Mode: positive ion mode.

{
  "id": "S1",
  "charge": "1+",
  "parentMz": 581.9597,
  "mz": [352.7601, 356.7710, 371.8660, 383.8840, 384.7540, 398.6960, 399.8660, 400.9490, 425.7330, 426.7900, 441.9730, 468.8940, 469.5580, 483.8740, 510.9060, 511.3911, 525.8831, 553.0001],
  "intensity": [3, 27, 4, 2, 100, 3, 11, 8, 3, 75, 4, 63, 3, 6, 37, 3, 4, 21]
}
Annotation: Likely inorganic or metal-containing ion. Retention 42.4 min.

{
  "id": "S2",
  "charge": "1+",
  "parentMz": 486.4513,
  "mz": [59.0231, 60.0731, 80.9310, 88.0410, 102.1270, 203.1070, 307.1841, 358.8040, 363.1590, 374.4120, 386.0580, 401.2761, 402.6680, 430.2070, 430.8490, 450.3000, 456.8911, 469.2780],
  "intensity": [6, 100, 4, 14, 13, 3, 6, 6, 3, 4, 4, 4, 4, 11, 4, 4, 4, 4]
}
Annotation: Ion formula probably C29H60NO4+. Some main peaks are unassigned, so the spectrum may be mixed. Retention 42.5 min.

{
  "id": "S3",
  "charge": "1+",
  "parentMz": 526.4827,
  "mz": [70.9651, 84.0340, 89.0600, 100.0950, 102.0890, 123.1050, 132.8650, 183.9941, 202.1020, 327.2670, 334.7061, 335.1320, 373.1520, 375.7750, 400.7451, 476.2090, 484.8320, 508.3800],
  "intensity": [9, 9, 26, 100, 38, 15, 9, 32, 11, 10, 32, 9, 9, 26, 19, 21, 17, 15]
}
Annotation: Ion formula probably C32H64NO4+. Some main peaks are unassigned, so the spectrum may be mixed. Retention 42.5 min.

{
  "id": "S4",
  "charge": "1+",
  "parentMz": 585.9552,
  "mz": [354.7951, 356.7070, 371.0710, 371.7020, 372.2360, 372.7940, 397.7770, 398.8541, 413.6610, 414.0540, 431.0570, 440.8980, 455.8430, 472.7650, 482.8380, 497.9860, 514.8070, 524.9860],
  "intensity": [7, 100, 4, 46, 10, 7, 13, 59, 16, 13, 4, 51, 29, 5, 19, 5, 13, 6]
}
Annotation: Likely inorganic or metal-containing ion. Retention 42.5 min.

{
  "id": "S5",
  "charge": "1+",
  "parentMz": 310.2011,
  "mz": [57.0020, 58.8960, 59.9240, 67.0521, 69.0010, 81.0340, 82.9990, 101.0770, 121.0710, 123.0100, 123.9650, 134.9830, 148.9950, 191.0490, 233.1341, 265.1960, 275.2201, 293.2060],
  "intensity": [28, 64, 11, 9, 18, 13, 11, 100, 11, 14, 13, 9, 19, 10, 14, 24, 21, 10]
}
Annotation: Ion formula probably C17H28NO4+. Some main peaks are unassigned, so the spectrum may be mixed. Retention 42.5 min.

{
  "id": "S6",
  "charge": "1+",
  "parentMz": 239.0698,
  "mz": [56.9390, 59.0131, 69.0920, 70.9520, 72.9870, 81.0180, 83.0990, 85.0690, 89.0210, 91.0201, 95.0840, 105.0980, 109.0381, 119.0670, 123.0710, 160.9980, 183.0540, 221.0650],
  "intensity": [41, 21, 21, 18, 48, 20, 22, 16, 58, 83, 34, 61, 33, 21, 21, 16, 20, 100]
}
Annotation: No confident formula. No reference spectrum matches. Retention 42.5 min.

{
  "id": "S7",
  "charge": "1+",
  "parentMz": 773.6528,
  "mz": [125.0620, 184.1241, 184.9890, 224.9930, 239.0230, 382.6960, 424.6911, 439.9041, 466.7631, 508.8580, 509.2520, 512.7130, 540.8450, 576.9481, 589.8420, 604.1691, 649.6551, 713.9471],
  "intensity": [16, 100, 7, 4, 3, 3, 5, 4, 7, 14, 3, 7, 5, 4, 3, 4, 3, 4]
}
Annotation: Ion formula probably C44H90N2O6P+. Retention 42.5 min.

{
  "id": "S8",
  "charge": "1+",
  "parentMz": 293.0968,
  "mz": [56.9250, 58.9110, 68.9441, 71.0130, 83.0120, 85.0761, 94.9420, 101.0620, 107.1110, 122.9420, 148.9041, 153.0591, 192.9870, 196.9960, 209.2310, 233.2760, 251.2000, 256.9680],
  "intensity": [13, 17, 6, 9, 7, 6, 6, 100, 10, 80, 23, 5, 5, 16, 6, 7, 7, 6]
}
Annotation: No confident formula. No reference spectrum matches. Retention 42.5 min.

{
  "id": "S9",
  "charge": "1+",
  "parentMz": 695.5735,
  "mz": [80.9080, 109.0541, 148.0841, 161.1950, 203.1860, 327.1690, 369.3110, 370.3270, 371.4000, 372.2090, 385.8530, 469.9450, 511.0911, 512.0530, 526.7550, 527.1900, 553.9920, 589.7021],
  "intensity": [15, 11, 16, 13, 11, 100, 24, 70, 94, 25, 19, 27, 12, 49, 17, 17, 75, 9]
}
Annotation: Ion formula probably C47H76NaO2+. Another ion of the same compound would help confirm this. Retention 42.5 min.

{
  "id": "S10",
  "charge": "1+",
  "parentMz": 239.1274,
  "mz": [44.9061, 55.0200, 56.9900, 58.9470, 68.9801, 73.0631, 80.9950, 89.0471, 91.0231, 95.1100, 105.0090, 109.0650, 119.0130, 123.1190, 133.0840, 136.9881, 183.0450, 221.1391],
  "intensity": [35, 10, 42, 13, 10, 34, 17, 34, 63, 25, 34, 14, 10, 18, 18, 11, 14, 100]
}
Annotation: Ion formula probably C13H19O4+. A better scan would help confirm this. Some main peaks are unassigned, so the spectrum may be mixed. Retention 42.5 min.

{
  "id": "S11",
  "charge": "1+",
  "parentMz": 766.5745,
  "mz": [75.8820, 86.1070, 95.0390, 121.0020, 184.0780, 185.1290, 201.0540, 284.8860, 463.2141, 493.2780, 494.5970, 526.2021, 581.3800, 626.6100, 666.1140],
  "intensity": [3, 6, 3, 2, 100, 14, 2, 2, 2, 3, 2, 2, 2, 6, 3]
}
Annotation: Ion formula probably C44H81NO7P+. Some main peaks are unassigned, so the spectrum may be mixed. Retention 42.6 min.

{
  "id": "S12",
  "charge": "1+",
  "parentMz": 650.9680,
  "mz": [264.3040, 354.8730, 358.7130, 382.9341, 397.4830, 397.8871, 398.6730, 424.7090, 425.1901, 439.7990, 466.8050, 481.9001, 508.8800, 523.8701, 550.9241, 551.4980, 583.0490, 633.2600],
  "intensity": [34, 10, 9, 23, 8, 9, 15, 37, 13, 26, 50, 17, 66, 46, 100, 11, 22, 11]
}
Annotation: Likely inorganic or metal-containing ion. Retention 42.6 min.

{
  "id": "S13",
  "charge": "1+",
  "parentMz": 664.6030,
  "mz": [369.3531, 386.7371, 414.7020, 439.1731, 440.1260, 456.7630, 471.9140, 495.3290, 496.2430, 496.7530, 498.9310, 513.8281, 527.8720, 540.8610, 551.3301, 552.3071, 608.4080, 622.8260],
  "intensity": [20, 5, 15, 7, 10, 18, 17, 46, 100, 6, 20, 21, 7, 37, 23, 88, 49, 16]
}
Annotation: Ion formula probably C45H78NO2+. Some main peaks are unassigned, so the spectrum may be mixed. Retention 42.6 min.

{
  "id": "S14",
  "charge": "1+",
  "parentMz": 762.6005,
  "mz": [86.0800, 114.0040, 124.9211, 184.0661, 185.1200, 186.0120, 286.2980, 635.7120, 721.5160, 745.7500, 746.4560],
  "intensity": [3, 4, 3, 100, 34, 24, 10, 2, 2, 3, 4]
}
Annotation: Ion formula probably C42H85NO8P+. Retention 42.6 min.

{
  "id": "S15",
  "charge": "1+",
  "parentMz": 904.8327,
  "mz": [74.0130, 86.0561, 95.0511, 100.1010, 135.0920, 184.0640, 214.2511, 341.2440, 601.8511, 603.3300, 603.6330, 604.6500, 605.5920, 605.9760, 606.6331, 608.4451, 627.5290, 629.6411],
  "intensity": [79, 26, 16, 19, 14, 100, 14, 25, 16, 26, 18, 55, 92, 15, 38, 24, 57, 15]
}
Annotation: Ion formula probably C57H110NO6+. Retention 42.7 min.

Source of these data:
Organism or sample type: Homo sapiens
MS platform: Orbitrap Eclipse
Preparation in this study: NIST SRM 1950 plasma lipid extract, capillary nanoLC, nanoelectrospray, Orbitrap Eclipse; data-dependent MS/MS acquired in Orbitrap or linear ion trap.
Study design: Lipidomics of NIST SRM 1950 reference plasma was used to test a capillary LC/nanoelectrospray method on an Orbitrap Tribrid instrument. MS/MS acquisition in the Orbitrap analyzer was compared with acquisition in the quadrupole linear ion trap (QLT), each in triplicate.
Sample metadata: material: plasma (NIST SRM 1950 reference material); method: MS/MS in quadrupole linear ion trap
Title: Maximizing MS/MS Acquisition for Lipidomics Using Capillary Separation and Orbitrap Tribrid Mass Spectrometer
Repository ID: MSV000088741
